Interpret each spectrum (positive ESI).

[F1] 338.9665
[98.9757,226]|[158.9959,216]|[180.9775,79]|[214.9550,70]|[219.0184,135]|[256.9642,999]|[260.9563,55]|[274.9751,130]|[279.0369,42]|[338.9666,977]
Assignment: Reads as inorganic or metal-containing ion. (p = 0.80). It comes off at 18.6 min.

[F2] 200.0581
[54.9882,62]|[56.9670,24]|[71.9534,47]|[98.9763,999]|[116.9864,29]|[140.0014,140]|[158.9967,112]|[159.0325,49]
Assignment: Reads as calcium adduct ion (CaC7H14NO3+). (p = 0.58). It comes off at 18.7 min.

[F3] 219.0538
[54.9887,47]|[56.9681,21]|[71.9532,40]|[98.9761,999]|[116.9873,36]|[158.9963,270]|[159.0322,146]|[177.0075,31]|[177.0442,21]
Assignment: Reads as metal adduct ion. (p = 0.60). It comes off at 18.6 min.

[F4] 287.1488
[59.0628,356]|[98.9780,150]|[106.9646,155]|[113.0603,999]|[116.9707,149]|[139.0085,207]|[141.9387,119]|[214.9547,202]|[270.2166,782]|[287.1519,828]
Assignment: Tentative composition C14H23O6+. It comes off at 19.1 min.

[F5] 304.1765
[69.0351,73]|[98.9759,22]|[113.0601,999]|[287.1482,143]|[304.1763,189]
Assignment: [M+NH4]+ of C14H22O6, probably C=C(C)C(=O)OCCOCCOCCOC(=O)C(=C)C. (p = 0.79). It comes off at 19.0 min.
Possible structures for C14H22O6 [M+NH4]+ (probability): C=C(C)C(=O)OCCOCCOCCOC(=O)C(=C)C 0.79; none of these 0.21
Annotated peaks: 113.0601 = C6H9O2+; 287.1482 = C14H23O6+ (loss of NH3); 304.1763 = C14H26NO6+ (precursor)

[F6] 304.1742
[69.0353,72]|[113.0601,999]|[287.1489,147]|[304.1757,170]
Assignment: [M+NH4]+ of C14H22O6, probably C=C(C)C(=O)OCCOCCOCCOC(=O)C(=C)C. (p = 0.79). It comes off at 19.8 min.
Possible structures for C14H22O6 [M+NH4]+ (probability): C=C(C)C(=O)OCCOCCOCCOC(=O)C(=C)C 0.79; none of these 0.21
Annotated peaks: 113.0601 = C6H9O2+; 287.1489 = C14H23O6+ (loss of NH3); 304.1757 = C14H26NO6+ (precursor)

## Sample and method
Species: Homo sapiens
Sample: method: positive mode QTOF; material: fasted plasma; clinical group: bipolar disorder (type I)
Data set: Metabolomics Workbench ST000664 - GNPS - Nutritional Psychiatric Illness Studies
